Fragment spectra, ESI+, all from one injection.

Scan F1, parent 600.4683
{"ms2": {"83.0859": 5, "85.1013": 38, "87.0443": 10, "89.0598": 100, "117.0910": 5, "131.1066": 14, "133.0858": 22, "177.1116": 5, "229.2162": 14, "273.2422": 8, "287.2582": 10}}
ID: [M+NH4]+ of C30H62O10; probably Polidocanol, CCCCCCCCCCCCOCCOCCOCCOCCOCCOCCOCCOCCOCCO or a near isomer. Retention 10.8 min.
Peak formulas, by exact mass: 83.0859 C6H11+; 85.1013 C6H13+; 87.0443 C4H7O2+; 89.0598 C4H9O2+; 117.0910 C6H13O2+; 131.1066 C7H15O2+; 133.0858 C6H13O3+; 177.1116 C8H17O4+; 229.2162 C14H29O2+; 273.2422 C16H33O3+; 287.2582 C17H35O3+

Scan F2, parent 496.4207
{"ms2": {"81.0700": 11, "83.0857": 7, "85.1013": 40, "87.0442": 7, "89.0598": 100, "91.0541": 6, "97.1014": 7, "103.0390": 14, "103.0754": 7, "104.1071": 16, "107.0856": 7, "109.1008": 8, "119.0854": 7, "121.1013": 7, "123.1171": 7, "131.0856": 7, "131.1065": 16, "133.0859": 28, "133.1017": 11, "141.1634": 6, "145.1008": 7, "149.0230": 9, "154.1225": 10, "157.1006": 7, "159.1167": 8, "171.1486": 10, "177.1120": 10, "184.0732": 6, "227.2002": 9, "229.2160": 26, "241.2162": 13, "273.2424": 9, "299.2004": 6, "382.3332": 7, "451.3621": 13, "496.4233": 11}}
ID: [M+NH4]+ of C26H54O7; a weak lead is CCCCCCCCCCOCCOCCOCCOCCOCCOCCOCCCC or something close to it. Retention 10.9 min.
Candidates for C26H54O7 [M+NH4]+, with the chance of each: 27% CCCCCCCCCCOCCOCCOCCOCCOCCOCCOCCCC; 73% none of these
Peak formulas, by exact mass: 81.0700 C6H9+; 83.0857 C6H11+; 85.1013 C6H13+; 87.0442 C4H7O2+; 91.0541 C7H7+; 97.1014 C7H13+; 103.0390 C4H7O3+; 103.0754 C5H11O2+; 107.0856 C8H11+; 109.1008 C8H13+; 119.0854 C9H11+; 121.1013 C9H13+; 123.1171 C9H15+; 131.0856 C10H11+; 131.1065 C7H15O2+; 133.1017 C10H13+; 141.1634 C10H21+; 145.1008 C11H13+; 154.1225 C9H16NO+; 157.1006 C12H13+; 159.1167 C12H15+; 227.2002 C14H27O2+; 229.2160 C14H29O2+; 241.2162 C15H29O2+; 451.3621 C24H51O7+ loss of C2H7N; 496.4233 C26H58NO7+ (precursor)

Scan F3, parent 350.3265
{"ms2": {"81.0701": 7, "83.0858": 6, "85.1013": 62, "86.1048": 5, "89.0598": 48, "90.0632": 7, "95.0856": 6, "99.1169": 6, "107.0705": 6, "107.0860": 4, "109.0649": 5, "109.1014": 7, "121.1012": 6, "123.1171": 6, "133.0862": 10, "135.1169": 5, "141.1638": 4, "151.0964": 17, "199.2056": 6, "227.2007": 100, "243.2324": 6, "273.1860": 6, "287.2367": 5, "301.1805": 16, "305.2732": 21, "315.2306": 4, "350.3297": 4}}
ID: Ion formula C19H44NO4+; adduct and structure open. This scan alone may not settle the call. Some main peaks are unassigned, so the spectrum may be mixed. Retention 10.7 min.

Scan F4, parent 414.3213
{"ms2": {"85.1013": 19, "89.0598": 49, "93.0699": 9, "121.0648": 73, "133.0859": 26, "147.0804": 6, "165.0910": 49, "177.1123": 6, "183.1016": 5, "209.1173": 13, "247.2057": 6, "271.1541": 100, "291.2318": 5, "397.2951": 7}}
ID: C23H44NO5+; most likely C23H40O5 as [M+NH4]+. No structure assigned. Retention 10.8 min.
Candidates for C23H40O5 [M+NH4]+, with the chance of each: 30% CCCCCCC(C)(C)c1ccc(OCCOCCOCCOCCO)cc1; 70% none of these
Peak formulas, by exact mass: 85.1013 C6H13+; 93.0699 C7H9+; 121.0648 C8H9O+; 147.0804 C10H11O+; 165.0910 C10H13O2+; 183.1016 C10H15O3+; 209.1173 C12H17O3+; 271.1541 C14H23O5+; 397.2951 C23H41O5+ loss of NH3

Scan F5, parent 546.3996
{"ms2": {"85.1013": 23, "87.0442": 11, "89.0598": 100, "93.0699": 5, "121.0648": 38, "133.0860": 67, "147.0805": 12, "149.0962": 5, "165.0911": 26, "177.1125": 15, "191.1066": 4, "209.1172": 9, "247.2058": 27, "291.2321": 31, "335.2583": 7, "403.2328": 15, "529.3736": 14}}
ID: [M+NH4]+ of C29H52O8; a weak lead is CCCCCCCCCc1ccc(OCCOCCOCCOCCOCCOCCOCCO)cc1 or something close to it. Retention 10.7 min.
Candidates for C29H52O8 [M+NH4]+, with the chance of each: 22% CCCCCCCCCc1ccc(OCCOCCOCCOCCOCCOCCOCCO)cc1; 18% CCCCCCC(C)(C)c1ccc(OCCOCCOCCOCCOCCOCCOCCO)cc1; 60% none of these
Peak formulas, by exact mass: 85.1013 C6H13+; 87.0442 C4H7O2+; 93.0699 C7H9+; 121.0648 C8H9O+; 147.0805 C10H11O+; 149.0962 C10H13O+; 165.0911 C10H13O2+; 191.1066 C12H15O2+; 209.1172 C12H17O3+; 247.2058 C17H27O+; 291.2321 C19H31O2+; 403.2328 C20H35O8+; 529.3736 C29H53O8+ loss of NH3

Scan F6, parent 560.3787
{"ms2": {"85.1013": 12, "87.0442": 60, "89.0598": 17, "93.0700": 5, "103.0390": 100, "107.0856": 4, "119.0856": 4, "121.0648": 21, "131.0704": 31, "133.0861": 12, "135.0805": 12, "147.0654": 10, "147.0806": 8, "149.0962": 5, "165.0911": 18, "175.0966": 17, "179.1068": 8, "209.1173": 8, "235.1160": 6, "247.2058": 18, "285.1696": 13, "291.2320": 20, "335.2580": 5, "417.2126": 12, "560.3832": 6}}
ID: [M+NH4]+ of C29H50O9; a weak lead is CCCCCCCCCc1ccc(OCCOCCOCCOCCOCCOCCOCC(=O)O)cc1 or something close to it. Retention 10.7 min.
Candidates for C29H50O9 [M+NH4]+, with the chance of each: 36% CCCCCCCCCc1ccc(OCCOCCOCCOCCOCCOCCOCC(=O)O)cc1; 8% CCC(C)CCC(CC)c1ccc(OCCOCCOCCOCCOCCOCCOCC(=O)O)cc1; 56% none of these
Peak formulas, by exact mass: 85.1013 C6H13+; 87.0442 C4H7O2+; 89.0598 C4H9O2+; 93.0700 C7H9+; 103.0390 C4H7O3+; 107.0856 C8H11+; 119.0856 C9H11+; 121.0648 C8H9O+; 131.0704 C6H11O3+; 133.0861 C6H13O3+; 135.0805 C9H11O+; 147.0654 C6H11O4+; 147.0806 C10H11O+; 149.0962 C10H13O+; 165.0911 C10H13O2+; 175.0966 C8H15O4+; 179.1068 C11H15O2+; 209.1173 C12H17O3+; 247.2058 C17H27O+; 285.1696 C15H25O5+; 291.2320 C19H31O2+; 335.2580 C21H35O3+; 417.2126 C20H33O9+; 560.3832 C29H54NO9+ (precursor)

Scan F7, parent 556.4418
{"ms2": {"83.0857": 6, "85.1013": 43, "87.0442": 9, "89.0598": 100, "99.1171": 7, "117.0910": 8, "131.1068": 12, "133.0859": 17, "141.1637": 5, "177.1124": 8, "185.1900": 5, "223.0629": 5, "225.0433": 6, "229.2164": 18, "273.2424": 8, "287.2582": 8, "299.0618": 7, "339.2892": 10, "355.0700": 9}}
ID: [M+NH4]+ of C28H58O9; a weak lead is Octaethylene glycol monododecyl ether, CCCCCCCCCCCCOCCOCCOCCOCCOCCOCCOCCOCCO or something close to it. Retention 10.8 min.
Peak formulas, by exact mass: 83.0857 C6H11+; 85.1013 C6H13+; 87.0442 C4H7O2+; 89.0598 C4H9O2+; 99.1171 C7H15+; 117.0910 C6H13O2+; 131.1068 C7H15O2+; 133.0859 C6H13O3+; 141.1637 C10H21+; 177.1124 C8H17O4+; 185.1900 C12H25O+; 229.2164 C14H29O2+; 273.2424 C16H33O3+; 287.2582 C17H35O3+

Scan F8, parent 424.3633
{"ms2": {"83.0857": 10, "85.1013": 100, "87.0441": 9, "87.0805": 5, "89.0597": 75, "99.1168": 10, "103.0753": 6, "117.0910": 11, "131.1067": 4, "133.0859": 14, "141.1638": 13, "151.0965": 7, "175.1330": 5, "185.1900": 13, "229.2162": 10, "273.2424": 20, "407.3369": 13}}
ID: [M+NH4]+ of C22H46O6; probably Laureth-5, CCCCCCCCCCCCOCCOCCOCCOCCOCCO or a near isomer. Retention 10.8 min.
Peak formulas, by exact mass: 83.0857 C6H11+; 85.1013 C6H13+; 87.0441 C4H7O2+; 87.0805 C5H11O+; 99.1168 C7H15+; 103.0753 C5H11O2+; 117.0910 C6H13O2+; 131.1067 C7H15O2+; 141.1638 C10H21+; 151.0965 C6H15O4+; 175.1330 C9H19O3+; 185.1900 C12H25O+; 229.2162 C14H29O2+; 407.3369 C22H47O6+ loss of NH3

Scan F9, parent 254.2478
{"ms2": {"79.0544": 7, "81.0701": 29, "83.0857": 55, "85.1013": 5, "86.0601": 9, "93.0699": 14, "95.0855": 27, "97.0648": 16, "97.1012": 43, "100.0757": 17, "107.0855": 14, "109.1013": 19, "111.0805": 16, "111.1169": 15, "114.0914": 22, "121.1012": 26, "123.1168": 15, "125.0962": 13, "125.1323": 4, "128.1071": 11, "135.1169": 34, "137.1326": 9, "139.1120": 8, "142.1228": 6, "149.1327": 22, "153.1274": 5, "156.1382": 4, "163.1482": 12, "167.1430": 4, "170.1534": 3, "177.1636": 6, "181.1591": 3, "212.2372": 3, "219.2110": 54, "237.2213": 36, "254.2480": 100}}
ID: C16H32NO+; most likely C16H31NO as [M+H]+. No structure assigned. Retention 10.9 min.
Peak formulas, by exact mass: 79.0544 C6H7+; 81.0701 C6H9+; 83.0857 C6H11+; 85.1013 C6H13+; 86.0601 C4H8NO+; 93.0699 C7H9+; 95.0855 C7H11+; 97.0648 C6H9O+; 97.1012 C7H13+; 100.0757 C5H10NO+; 107.0855 C8H11+; 109.1013 C8H13+; 111.0805 C7H11O+; 111.1169 C8H15+; 114.0914 C6H12NO+; 121.1012 C9H13+; 123.1168 C9H15+; 125.0962 C8H13O+; 125.1323 C9H17+; 128.1071 C7H14NO+; 135.1169 C10H15+; 137.1326 C10H17+; 139.1120 C9H15O+; 142.1228 C8H16NO+; 153.1274 C10H17O+; 156.1382 C9H18NO+ loss of C7H14; 167.1430 C11H19O+ loss of C5H13N; 170.1534 C10H20NO+ loss of C6H12; 177.1636 C13H21+ loss of C3H11NO; 181.1591 C12H21O+ loss of C4H11N; 212.2372 C14H30N+ loss of C2H2O; 219.2110 C16H27+ loss of H2O + NH3; 237.2213 C16H29O+ loss of NH3; 254.2480 C16H32NO+ (precursor)

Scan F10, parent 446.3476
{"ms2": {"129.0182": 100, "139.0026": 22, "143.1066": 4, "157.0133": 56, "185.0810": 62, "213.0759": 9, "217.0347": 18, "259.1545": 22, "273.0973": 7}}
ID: C24H48NO6+; most likely C24H44O6 as [M+NH4]+. No structure assigned. Retention 10.8 min.
Peak formulas, by exact mass: 129.0182 C5H5O4+; 143.1066 C8H15O2+; 157.0133 C6H5O5+; 185.0810 C9H13O4+; 213.0759 C10H13O5+; 259.1545 C13H23O5+

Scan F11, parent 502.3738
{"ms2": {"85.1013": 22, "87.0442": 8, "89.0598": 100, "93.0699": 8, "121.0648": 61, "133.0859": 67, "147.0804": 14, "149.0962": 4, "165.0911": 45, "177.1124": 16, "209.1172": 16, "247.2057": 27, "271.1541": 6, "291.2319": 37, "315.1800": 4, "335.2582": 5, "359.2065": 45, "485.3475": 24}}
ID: [M+NH4]+ of C27H48O7; a weak lead is CCCCCCCCCc1ccc(OCCOCCOCCOCCOCCOCCO)cc1 or something close to it. Retention 10.8 min.
Candidates for C27H48O7 [M+NH4]+, with the chance of each: 21% CCCCCCC(C)(C)c1ccc(OCCOCCOCCOCCOCCOCCO)cc1; 14% CCCCCCCCCc1ccc(OCCOCCOCCOCCOCCOCCO)cc1; 65% none of these
Peak formulas, by exact mass: 85.1013 C6H13+; 87.0442 C4H7O2+; 93.0699 C7H9+; 121.0648 C8H9O+; 147.0804 C10H11O+; 149.0962 C10H13O+; 165.0911 C10H13O2+; 209.1172 C12H17O3+; 247.2057 C17H27O+; 271.1541 C14H23O5+; 315.1800 C16H27O6+; 359.2065 C18H31O7+; 485.3475 C27H49O7+ loss of NH3

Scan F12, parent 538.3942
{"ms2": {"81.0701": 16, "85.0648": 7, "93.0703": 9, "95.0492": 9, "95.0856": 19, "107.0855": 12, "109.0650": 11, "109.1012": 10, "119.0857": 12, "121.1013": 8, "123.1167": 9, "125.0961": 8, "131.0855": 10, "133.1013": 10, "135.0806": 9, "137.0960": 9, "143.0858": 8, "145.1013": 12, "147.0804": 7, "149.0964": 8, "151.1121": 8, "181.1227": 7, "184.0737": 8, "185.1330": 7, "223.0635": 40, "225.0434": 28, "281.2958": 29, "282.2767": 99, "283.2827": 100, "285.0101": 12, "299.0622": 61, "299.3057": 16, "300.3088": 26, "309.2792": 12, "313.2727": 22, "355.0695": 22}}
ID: Fragments with one fitting formula: 151.1121 C10H15O+, 149.0964 C10H13O+, 145.1013 C11H13+, 143.0858 C11H11+, 137.0960 C9H13O+, 135.0806 C9H11O+, 133.1013 C10H13+, 131.0855 C10H11+, 125.0961 C8H13O+, 123.1167 C9H15+, 121.1013 C9H13+, 119.0857 C9H11+, 109.1012 C8H13+, 109.0650 C7H9O+, 107.0855 C8H11+, 95.0856 C7H11+, 95.0492 C6H7O+, 93.0703 C7H9+, 85.0648 C5H9O+, 81.0701 C6H9+. No confident formula. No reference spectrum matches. Retention 10.7 min.

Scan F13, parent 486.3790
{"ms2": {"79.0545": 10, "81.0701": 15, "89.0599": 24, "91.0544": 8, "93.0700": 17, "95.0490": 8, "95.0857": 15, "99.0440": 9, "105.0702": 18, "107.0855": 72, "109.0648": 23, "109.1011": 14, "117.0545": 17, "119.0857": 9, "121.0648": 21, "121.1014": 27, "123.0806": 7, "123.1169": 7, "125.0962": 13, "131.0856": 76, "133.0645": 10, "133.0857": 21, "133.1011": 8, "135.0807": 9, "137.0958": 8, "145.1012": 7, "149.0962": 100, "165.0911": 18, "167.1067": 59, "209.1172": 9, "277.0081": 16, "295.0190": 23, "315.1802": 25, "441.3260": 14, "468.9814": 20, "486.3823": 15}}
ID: Tentative composition C27H52NO6+. Retention 10.8 min.
Peak formulas, by exact mass: 79.0545 C6H7+; 81.0701 C6H9+; 91.0544 C7H7+; 93.0700 C7H9+; 95.0490 C6H7O+; 95.0857 C7H11+; 99.0440 C5H7O2+; 105.0702 C8H9+; 107.0855 C8H11+; 109.0648 C7H9O+; 109.1011 C8H13+; 117.0545 C5H9O3+; 119.0857 C9H11+; 121.0648 C8H9O+; 121.1014 C9H13+; 123.0806 C8H11O+; 123.1169 C9H15+; 125.0962 C8H13O+; 131.0856 C10H11+; 133.0645 C9H9O+; 133.1011 C10H13+; 135.0807 C9H11O+; 137.0958 C9H13O+; 145.1012 C11H13+; 149.0962 C10H13O+; 165.0911 C10H13O2+; 167.1067 C10H15O2+; 209.1172 C12H17O3+; 315.1802 C16H27O6+; 486.3823 C27H52NO6+ (precursor)

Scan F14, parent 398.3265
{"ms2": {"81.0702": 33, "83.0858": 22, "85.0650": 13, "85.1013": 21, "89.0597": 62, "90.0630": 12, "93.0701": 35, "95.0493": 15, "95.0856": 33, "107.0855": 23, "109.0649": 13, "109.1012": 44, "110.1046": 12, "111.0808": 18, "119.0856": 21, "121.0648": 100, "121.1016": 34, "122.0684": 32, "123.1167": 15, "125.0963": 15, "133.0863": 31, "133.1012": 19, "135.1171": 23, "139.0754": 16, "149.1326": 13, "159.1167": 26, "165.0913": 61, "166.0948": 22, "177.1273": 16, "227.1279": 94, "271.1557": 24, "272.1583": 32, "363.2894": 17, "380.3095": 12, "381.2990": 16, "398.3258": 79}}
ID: C23H44NO4+; most likely C23H40O4 as [M+NH4]+. No structure assigned. Retention 10.8 min.
Peak formulas, by exact mass: 81.0702 C6H9+; 83.0858 C6H11+; 85.0650 C5H9O+; 85.1013 C6H13+; 93.0701 C7H9+; 95.0493 C6H7O+; 95.0856 C7H11+; 107.0855 C8H11+; 109.0649 C7H9O+; 109.1012 C8H13+; 111.0808 C7H11O+; 119.0856 C9H11+; 121.0648 C8H9O+; 121.1016 C9H13+; 123.1167 C9H15+; 125.0963 C8H13O+; 133.1012 C10H13+; 135.1171 C10H15+; 139.0754 C8H11O2+; 149.1326 C11H17+; 159.1167 C12H15+; 165.0913 C10H13O2+; 177.1273 C12H17O+; 227.1279 C12H19O4+; 363.2894 C23H39O3+ loss of H2O + NH3; 381.2990 C23H41O4+ loss of NH3; 398.3258 C23H44NO4+ (precursor)

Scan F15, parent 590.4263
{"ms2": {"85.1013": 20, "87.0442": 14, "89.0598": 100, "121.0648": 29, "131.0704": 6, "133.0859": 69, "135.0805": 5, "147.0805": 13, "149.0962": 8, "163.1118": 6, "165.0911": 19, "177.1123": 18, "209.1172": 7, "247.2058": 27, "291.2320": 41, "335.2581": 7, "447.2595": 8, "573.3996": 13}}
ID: [M+NH4]+ of C31H56O9; a weak lead is CCCCCCCCCc1ccc(OCCOCCOCCOCCOCCOCCOCCOCCO)cc1 or something close to it. Retention 10.8 min.
Candidates for C31H56O9 [M+NH4]+, with the chance of each: 30% CCCCCCCCCc1ccc(OCCOCCOCCOCCOCCOCCOCCOCCO)cc1; 20% CCCCCCC(C)(C)c1ccc(OCCOCCOCCOCCOCCOCCOCCOCCO)cc1; 50% none of these
Peak formulas, by exact mass: 85.1013 C6H13+; 87.0442 C4H7O2+; 121.0648 C8H9O+; 131.0704 C6H11O3+; 135.0805 C9H11O+; 147.0805 C10H11O+; 149.0962 C10H13O+; 163.1118 C11H15O+; 165.0911 C10H13O2+; 209.1172 C12H17O3+; 247.2058 C17H27O+; 291.2320 C19H31O2+; 447.2595 C22H39O9+; 573.3996 C31H57O9+ loss of NH3

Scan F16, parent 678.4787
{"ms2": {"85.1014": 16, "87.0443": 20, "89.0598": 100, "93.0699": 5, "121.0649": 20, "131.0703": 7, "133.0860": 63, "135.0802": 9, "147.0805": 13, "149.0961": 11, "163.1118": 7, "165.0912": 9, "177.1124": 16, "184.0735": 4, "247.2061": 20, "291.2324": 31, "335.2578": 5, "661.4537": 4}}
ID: [M+NH4]+ of C35H64O11; a weak lead is CCCCCCCCCc1ccc(OCCOCCOCCOCCOCCOCCOCCOCCOCCOCCO)cc1 or something close to it. Retention 10.7 min.
Candidates for C35H64O11 [M+NH4]+, with the chance of each: 18% CCCCCCCCCc1ccc(OCCOCCOCCOCCOCCOCCOCCOCCOCCOCCO)cc1; 14% CCCCCCC(C)(C)c1ccc(OCCOCCOCCOCCOCCOCCOCCOCCOCCOCCO)cc1; 6% CC(C)CC(C)CC(C)c1ccc(OCCOCCOCCOCCOCCOCCOCCOCCOCCOCCO)cc1; 62% none of these
Peak formulas, by exact mass: 85.1014 C6H13+; 87.0443 C4H7O2+; 89.0598 C4H9O2+; 93.0699 C7H9+; 121.0649 C8H9O+; 131.0703 C6H11O3+; 133.0860 C6H13O3+; 135.0802 C9H11O+; 147.0805 C10H11O+; 149.0961 C10H13O+; 163.1118 C11H15O+; 165.0912 C10H13O2+; 177.1124 C8H17O4+; 247.2061 C17H27O+; 291.2324 C19H31O2+; 335.2578 C21H35O3+; 661.4537 C35H65O11+ loss of NH3

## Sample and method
Source given for the study: environmental samples
Instrument: Q Exactive
Study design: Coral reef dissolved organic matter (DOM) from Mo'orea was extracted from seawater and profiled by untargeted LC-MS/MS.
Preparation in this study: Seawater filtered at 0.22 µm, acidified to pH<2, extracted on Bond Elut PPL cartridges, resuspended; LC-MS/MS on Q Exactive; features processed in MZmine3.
Setting: coral reef, Mo'orea
Method: Q Exactive LC-MS/MS, PPL extract
Material: seawater DOM (PPL extract)
Data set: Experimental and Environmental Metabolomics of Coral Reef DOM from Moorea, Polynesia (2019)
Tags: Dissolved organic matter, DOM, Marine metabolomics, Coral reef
